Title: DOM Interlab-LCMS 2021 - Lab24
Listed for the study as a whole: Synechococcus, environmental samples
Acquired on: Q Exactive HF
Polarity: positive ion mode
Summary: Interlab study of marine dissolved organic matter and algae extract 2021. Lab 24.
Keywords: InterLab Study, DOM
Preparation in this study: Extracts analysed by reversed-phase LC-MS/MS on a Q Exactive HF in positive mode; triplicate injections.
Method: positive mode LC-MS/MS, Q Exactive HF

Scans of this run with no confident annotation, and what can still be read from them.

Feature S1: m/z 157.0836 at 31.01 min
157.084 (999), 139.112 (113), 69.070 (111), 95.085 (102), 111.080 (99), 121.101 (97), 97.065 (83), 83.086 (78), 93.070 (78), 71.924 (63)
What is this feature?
Ion formula probably C6H14NaO3+. The call may need more than this one scan.

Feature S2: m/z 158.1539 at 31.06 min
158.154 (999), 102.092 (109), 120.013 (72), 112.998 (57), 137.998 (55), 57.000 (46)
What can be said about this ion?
Likely formula C9H19NO ([M+H]+, ion C9H20NO+).

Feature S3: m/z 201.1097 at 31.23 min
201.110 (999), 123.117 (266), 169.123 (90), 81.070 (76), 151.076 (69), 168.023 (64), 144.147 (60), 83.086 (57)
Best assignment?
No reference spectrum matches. No formula scored well.

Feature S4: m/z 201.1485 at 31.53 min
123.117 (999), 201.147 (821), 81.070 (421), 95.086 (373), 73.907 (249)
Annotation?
Likely formula C11H20O3 ([M+H]+, ion C11H21O3+). (p = 0.86).
Assigned peaks: 81.070 C6H9+ | 95.086 C7H11+ | 123.117 C9H15+ (loss of C2H6O3) | 201.147 C11H21O3+ precursor

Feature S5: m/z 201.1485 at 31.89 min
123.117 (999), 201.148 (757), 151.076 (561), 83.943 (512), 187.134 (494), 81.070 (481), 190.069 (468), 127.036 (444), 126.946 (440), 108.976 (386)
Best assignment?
Ion formula probably C11H21O3+.

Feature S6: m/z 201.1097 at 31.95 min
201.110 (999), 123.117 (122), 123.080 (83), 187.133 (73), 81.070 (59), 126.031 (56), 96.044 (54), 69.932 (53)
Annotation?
Ion formula probably C8H18NaO4+. This scan alone may not settle the call.

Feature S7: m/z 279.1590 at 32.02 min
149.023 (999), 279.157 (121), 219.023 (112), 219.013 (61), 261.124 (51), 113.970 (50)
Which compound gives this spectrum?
Likely formula C16H22O4 ([M+H]+, ion C16H23O4+). Likely class: Benzene and substituted derivatives. (p = 0.85).
Assigned peaks: 149.023 C8H5O3+ | 279.157 C16H23O4+ precursor
Ranked candidates for C16H22O4 [M+H]+: Dibutyl phthalate, CCCCOC(=O)c1ccccc1C(=O)OCCCC (0.26) | Octyl hydrogen phthalate, CCCCCCCCOC(=O)c1ccccc1C(=O)O (0.05) | Diisobutyl phthalate, CC(C)COC(=O)c1ccccc1C(=O)OCC(C)C (0.04) | not listed (0.65)

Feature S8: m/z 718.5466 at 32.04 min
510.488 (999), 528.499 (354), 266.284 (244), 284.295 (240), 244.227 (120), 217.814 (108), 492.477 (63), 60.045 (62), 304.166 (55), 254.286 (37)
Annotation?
Likely formula C39H75NO10 ([M+H]+, ion C39H76NO10+). Likely class: Sphingolipids. (p = 0.91).
Assigned peaks: 60.045 C2H6NO+ | 244.227 C14H30NO2+ | 266.284 C18H36N+ | 284.295 C18H38NO+ | 492.477 C32H62NO2+ | 510.488 C32H64NO3+ | 528.499 C32H66NO4+
Ranked candidates for C39H75NO10 [M+H]+: CCCCCCCCCCCCCCCC(O)C(COC1OC(C(=O)OC)C(O)C(O)C1O)NC(=O)C(O)CCCCCCCCCCCC (0.16) | not listed (0.84)

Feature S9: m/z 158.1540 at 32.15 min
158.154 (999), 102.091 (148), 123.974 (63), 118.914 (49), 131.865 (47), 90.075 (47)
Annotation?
Likely formula C9H19NO ([M+H]+, ion C9H20NO+).

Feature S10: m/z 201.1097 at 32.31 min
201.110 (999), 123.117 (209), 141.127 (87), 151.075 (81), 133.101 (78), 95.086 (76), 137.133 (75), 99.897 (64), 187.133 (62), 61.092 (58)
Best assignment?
Ion formula probably C8H18NaO4+. This scan alone may not settle the call.

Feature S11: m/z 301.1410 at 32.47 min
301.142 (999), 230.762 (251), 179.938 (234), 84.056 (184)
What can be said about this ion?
Composition C16H22NaO4+; not identified further. Another ion of the same compound would help confirm this.

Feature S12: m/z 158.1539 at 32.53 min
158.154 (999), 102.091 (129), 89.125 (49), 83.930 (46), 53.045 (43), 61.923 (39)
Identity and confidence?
Likely formula C9H19NO ([M+H]+, ion C9H20NO+).

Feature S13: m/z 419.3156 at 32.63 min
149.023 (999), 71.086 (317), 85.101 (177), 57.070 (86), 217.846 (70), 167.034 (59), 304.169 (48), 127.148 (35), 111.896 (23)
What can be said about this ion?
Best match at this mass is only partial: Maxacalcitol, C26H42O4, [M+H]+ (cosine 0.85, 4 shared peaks). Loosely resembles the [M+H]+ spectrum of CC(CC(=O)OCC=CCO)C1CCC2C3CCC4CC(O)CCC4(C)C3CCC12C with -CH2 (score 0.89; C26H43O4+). Ranked ion formulas (unconfirmed): C26H43O4+, score 0.78. The first would be C26H42O4 as [M+H]+. Under C26H43O4+: peaks explained: 167.034 C8H7O4+, 149.023 C8H5O3+, 85.101 C6H13+, 71.086 C5H11+, 57.070 C4H9+.

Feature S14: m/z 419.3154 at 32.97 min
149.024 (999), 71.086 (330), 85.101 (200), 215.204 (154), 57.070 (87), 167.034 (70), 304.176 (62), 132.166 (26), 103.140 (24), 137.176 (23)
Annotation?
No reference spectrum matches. Ranked ion formulas (unconfirmed): C26H43O4+, score 0.90. The first would be C26H42O4 as [M+H]+. Under C26H43O4+: main product ions: 167.034 C8H7O4+, 149.024 C8H5O3+, 85.101 C6H13+, 71.086 C5H11+, 57.070 C4H9+.

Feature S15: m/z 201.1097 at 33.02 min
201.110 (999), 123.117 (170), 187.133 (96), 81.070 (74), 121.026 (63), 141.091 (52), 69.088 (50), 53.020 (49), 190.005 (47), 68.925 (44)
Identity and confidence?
Ion formula probably C8H18NaO4+. The call may need more than this one scan.

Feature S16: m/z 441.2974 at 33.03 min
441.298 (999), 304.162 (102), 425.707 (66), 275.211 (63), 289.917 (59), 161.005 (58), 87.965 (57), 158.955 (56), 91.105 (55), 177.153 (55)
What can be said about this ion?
Composition C26H42NaO4+; not identified further. Another ion of the same compound would help confirm this.

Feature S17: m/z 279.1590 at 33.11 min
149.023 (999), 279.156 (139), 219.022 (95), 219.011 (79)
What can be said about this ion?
Likely formula C16H22O4 ([M+H]+, ion C16H23O4+). Likely class: Benzene and substituted derivatives. (p = 0.85).
Assigned peaks: 149.023 C8H5O3+ | 279.156 C16H23O4+ precursor
Ranked candidates for C16H22O4 [M+H]+: Dibutyl phthalate, CCCCOC(=O)c1ccccc1C(=O)OCCCC (0.26) | Octyl hydrogen phthalate, CCCCCCCCOC(=O)c1ccccc1C(=O)O (0.06) | Diisobutyl phthalate, CC(C)COC(=O)c1ccccc1C(=O)OCC(C)C (0.05) | not listed (0.63)

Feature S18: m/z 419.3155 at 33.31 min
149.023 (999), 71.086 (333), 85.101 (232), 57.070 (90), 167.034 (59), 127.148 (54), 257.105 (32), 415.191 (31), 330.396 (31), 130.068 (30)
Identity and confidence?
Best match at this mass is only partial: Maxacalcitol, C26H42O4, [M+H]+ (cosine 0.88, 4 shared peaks). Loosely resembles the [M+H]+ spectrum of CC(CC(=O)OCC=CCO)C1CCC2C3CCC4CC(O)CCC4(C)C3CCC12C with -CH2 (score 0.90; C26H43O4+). Ranked ion formulas (unconfirmed): C26H43O4+, score 0.88. Under C26H43O4+: main product ions: 167.034 C8H7O4+, 149.023 C8H5O3+, 127.148 C9H19+, 85.101 C6H13+, 71.086 C5H11+, 57.070 C4H9+.

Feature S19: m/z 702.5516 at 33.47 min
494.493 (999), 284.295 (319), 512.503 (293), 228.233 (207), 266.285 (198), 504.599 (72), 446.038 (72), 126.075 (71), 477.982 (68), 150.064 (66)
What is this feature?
Likely formula C39H75NO9 ([M+H]+, ion C39H76NO9+). Likely class: Sphingolipids. (p = 0.81).
Assigned peaks: 228.233 C14H30NO+ | 266.285 C18H36N+ | 284.295 C18H38NO+ | 494.493 C32H64NO2+ | 512.503 C32H66NO3+

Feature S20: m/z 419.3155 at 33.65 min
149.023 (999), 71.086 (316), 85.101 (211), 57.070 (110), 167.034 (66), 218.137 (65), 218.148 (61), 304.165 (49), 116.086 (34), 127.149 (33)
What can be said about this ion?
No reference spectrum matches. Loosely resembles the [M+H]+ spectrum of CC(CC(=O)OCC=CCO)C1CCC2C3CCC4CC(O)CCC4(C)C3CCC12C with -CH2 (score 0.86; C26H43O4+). Ranked ion formulas (unconfirmed): C26H43O4+, score 0.88. The first would be C26H42O4 as [M+H]+. Under C26H43O4+: peaks explained: 167.034 C8H7O4+, 149.023 C8H5O3+, 85.101 C6H13+, 71.086 C5H11+, 57.070 C4H9+.

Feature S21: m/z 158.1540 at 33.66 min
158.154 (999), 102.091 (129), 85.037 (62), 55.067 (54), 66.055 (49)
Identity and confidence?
Likely formula C9H19NO ([M+H]+, ion C9H20NO+).

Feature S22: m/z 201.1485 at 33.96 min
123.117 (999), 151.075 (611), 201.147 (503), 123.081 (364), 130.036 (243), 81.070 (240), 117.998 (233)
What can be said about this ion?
Likely formula C11H20O3 ([M+H]+, ion C11H21O3+). (p = 0.77).
Assigned peaks: 81.070 C6H9+ | 123.081 C8H11O+ (loss of C3H10O2) | 123.117 C9H15+ (loss of C2H6O3) | 201.147 C11H21O3+ precursor

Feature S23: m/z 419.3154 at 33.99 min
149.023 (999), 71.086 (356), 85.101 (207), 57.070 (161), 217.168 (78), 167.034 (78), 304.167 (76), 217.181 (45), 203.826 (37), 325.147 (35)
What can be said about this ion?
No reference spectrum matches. Ranked ion formulas (unconfirmed): C26H43O4+, score 0.87. Under C26H43O4+: assigned ions: 217.181 C12H25O3+, 167.034 C8H7O4+, 149.023 C8H5O3+, 85.101 C6H13+, 71.086 C5H11+, 57.070 C4H9+.

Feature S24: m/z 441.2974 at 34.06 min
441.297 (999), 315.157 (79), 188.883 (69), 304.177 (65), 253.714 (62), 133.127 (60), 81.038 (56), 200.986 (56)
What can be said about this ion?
Composition C26H42NaO4+; not identified further. Another ion of the same compound would help confirm this.

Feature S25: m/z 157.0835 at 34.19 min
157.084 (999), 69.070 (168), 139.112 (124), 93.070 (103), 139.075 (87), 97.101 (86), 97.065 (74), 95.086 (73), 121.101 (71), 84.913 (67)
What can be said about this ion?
Ion formula probably C6H14NaO3+. The call may need more than this one scan.

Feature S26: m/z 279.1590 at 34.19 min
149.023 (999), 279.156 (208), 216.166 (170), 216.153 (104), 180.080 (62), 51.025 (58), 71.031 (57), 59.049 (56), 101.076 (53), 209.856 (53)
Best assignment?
Likely formula C16H22O4 ([M+H]+, ion C16H23O4+). Likely class: Benzene and substituted derivatives. (p = 0.82).
Assigned peaks: 59.049 C3H7O+ | 149.023 C8H5O3+ | 279.156 C16H23O4+ precursor

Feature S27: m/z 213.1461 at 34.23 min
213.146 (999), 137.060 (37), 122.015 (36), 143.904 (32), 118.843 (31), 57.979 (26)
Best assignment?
Composition C10H22NaO3+; not identified further. Another ion of the same compound would help confirm this.

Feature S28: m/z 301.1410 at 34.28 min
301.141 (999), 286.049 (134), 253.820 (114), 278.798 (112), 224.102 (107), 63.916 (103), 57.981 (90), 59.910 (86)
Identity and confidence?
Ion formula probably C16H22NaO4+. Another ion of the same compound would help confirm this.

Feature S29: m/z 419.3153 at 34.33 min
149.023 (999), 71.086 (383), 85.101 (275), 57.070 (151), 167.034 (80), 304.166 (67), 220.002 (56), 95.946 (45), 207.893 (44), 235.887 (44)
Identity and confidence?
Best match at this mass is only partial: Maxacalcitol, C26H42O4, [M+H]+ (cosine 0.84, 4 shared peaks). Ranked ion formulas (unconfirmed): C26H43O4+, score 0.74. The first would be C26H42O4 as [M+H]+. Under C26H43O4+: fragments: 167.034 C8H7O4+, 149.023 C8H5O3+, 85.101 C6H13+, 71.086 C5H11+, 57.070 C4H9+.

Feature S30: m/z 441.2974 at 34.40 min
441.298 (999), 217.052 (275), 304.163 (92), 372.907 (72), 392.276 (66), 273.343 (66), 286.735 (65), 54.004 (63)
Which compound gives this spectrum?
Composition C26H42NaO4+; not identified further. Another ion of the same compound would help confirm this.
